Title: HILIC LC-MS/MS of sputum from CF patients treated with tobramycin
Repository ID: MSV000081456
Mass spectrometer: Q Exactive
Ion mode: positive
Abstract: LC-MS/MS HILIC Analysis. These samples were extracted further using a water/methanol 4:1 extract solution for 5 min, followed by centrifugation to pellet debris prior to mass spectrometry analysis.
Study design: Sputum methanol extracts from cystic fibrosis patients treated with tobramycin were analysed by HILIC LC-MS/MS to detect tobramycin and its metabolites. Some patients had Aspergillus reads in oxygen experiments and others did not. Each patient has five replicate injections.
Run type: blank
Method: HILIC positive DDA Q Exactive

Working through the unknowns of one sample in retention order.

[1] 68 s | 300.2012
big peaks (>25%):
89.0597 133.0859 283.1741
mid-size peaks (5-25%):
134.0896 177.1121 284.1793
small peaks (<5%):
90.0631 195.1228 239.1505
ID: [M+NH4]+ of C12H26O7, probably Hexaethylene glycol, OCCOCCOCCOCCOCCOCCO. Confidence 0.72.
Peak formulas, by exact mass: 89.0597: C4H9O2+ (piece *CCOCCO); 133.0859: C6H13O3+ (piece *CCOCCOCCO); 195.1228: C8H19O5+ (piece *OCCOCCOCCOCCO); 283.1741: C12H27O7+ (loss of NH3)
Possible structures for C12H26O7 [M+NH4]+ (probability): Hexaethylene glycol, OCCOCCOCCOCCOCCOCCO 72%; none of these 28%

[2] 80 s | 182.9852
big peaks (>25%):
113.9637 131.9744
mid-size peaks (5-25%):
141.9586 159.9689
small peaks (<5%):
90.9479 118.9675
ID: Likely inorganic or metal-containing ion. Confidence 0.80.

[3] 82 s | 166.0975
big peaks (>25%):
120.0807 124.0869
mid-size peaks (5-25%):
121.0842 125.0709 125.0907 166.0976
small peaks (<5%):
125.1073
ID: C8H12N3O+; most likely C8H11N3O as [M+H]+. No structure assigned. Confidence 0.84.
Peak formulas, by exact mass: 124.0869: C6H10N3+ (loss of C2H2O); 125.0709: C6H9N2O+ (loss of C2H3N); 166.0976: C8H12N3O+ (precursor)

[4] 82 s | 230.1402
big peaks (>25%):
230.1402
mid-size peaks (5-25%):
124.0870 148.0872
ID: The ion is C12H16N5+. Confidence 1.00.
Peak formulas, by exact mass: 124.0870: C6H10N3+; 148.0872: C8H10N3+ (loss of C4H6N2); 230.1402: C12H16N5+ (precursor)

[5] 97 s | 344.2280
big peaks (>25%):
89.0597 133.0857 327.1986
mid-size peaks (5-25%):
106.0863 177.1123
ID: [M+NH4]+ of C14H30O8; best candidate, uncertain: heptaethylene glycol, OCCOCCOCCOCCOCCOCCOCCO. Class: Organooxygen compounds. Confidence 0.66.
Peak formulas, by exact mass: 89.0597: C4H9O2+; 133.0857: C6H13O3+; 177.1123: C8H17O4+
Possible structures for C14H30O8 [M+NH4]+ (probability): heptaethylene glycol, OCCOCCOCCOCCOCCOCCOCCO 66%; none of these 34%

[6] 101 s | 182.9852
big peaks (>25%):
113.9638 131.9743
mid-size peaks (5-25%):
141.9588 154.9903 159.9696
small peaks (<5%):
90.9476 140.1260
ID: Likely inorganic or metal-containing ion. Confidence 0.80.

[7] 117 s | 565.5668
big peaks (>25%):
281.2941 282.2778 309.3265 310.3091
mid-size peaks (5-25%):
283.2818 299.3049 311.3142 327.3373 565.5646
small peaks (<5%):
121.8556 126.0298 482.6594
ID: C36H73N2O2+; most likely C36H72N2O2 as [M+H]+. No structure assigned.

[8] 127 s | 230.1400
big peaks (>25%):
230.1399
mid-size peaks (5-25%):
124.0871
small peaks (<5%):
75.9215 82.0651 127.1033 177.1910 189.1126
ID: The ion is C12H16N5+. This scan alone may not settle the call. Confidence 0.96.
Peak formulas, by exact mass: 82.0651: C5H8N+; 124.0871: C6H10N3+; 189.1126: C10H13N4+ (loss of C2H3N); 230.1399: C12H16N5+ (precursor)

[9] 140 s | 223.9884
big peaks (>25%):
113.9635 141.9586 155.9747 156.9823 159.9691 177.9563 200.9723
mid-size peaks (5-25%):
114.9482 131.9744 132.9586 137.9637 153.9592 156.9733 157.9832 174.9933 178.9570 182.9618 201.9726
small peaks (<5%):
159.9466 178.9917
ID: Likely inorganic or metal-containing ion. Confidence 0.80.

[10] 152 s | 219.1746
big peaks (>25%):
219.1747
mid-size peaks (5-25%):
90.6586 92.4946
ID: Tentative composition C15H23O+. This scan alone may not settle the call.

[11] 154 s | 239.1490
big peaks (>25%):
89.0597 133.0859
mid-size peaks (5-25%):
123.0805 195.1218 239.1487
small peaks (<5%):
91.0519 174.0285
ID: [M+H]+ of C10H22O6; best candidate, uncertain: pentaethylene glycol, OCCOCCOCCOCCOCCO. Confidence 0.61.
Peak formulas, by exact mass: 89.0597: C4H9O2+; 123.0805: C8H11O+; 133.0859: C6H13O3+; 195.1218: C8H19O5+ (loss of C2H4O); 239.1487: C10H23O6+ (precursor)
Possible structures for C10H22O6 [M+H]+ (probability): pentaethylene glycol, OCCOCCOCCOCCOCCO 61%; none of these 39%

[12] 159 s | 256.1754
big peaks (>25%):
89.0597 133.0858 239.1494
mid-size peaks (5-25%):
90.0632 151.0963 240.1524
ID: Likely pentaethylene glycol, OCCOCCOCCOCCOCCO or a close isomer (C10H22O6, [M+NH4]+). Confidence 0.74.
Peak formulas, by exact mass: 89.0597: C4H9O2+; 133.0858: C6H13O3+; 151.0963: C6H15O4+; 239.1494: C10H23O6+ (loss of NH3)
Possible structures for C10H22O6 [M+NH4]+ (probability): pentaethylene glycol, OCCOCCOCCOCCOCCO 45%; none of these 55%

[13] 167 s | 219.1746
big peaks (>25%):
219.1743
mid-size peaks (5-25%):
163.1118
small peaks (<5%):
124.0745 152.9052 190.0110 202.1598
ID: C15H23O+; most likely C15H22O as [M+H]+. No structure assigned.

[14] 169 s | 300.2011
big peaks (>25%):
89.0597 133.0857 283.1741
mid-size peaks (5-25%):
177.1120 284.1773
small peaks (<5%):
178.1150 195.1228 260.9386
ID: [M+NH4]+ of C12H26O7, probably Hexaethylene glycol, OCCOCCOCCOCCOCCOCCO. Confidence 0.72.
Peak formulas, by exact mass: 89.0597: C4H9O2+ (piece *CCOCCO); 133.0857: C6H13O3+ (piece *CCOCCOCCO); 283.1741: C12H27O7+ (loss of NH3)
Possible structures for C12H26O7 [M+NH4]+ (probability): Hexaethylene glycol, OCCOCCOCCOCCOCCOCCO 72%; none of these 28%

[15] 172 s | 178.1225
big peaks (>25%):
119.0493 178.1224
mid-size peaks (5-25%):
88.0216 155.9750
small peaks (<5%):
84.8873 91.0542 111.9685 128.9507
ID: The ion is C11H16NO+.

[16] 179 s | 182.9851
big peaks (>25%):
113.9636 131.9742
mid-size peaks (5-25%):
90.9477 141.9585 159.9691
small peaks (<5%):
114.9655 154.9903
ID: Likely inorganic or metal-containing ion. Confidence 0.80.

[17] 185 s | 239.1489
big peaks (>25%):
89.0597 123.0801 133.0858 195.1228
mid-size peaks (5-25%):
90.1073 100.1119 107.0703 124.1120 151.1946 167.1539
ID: [M+H]+ of C10H22O6; best candidate, uncertain: pentaethylene glycol, OCCOCCOCCOCCOCCO. Confidence 0.61.
Peak formulas, by exact mass: 89.0597: C4H9O2+; 107.0703: C4H11O3+; 123.0801: C8H11O+; 133.0858: C6H13O3+; 195.1228: C8H19O5+ (loss of C2H4O)
Possible structures for C10H22O6 [M+H]+ (probability): pentaethylene glycol, OCCOCCOCCOCCOCCO 61%; none of these 39%

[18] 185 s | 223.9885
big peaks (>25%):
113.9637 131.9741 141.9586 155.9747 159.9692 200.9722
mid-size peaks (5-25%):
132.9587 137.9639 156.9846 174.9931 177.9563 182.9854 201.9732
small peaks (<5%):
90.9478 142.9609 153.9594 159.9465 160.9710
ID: Likely inorganic or metal-containing ion. Confidence 0.80.

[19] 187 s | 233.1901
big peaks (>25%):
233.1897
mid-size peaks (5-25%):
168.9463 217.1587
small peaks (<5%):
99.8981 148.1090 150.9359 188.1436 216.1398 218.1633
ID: Tentative composition C16H25O+. This scan alone may not settle the call.

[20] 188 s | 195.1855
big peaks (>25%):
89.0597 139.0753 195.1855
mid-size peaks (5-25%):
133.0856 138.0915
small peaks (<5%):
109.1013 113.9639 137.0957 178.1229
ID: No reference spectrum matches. No confident formula.

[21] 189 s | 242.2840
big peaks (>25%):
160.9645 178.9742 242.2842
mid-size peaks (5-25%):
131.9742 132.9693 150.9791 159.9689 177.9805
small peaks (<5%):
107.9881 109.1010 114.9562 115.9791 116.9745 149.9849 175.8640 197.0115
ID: Likely inorganic or metal-containing ion. Confidence 0.80.

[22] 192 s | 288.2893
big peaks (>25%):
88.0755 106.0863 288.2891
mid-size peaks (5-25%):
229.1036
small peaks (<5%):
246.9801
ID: The ion is C17H38NO2+. Confidence 1.00.
Peak formulas, by exact mass: 88.0755: C4H10NO+; 106.0863: C4H12NO2+; 288.2891: C17H38NO2+ (precursor)
Possible structures for C17H34O2 [M+NH4]+ (probability): FA 17:0, CCCCCCCCCCCCCCCCC(=O)O 30%; Methyl hexadecanoate, CCCCCCCCCCCCCCCC(=O)OC 19%; none of these 51%
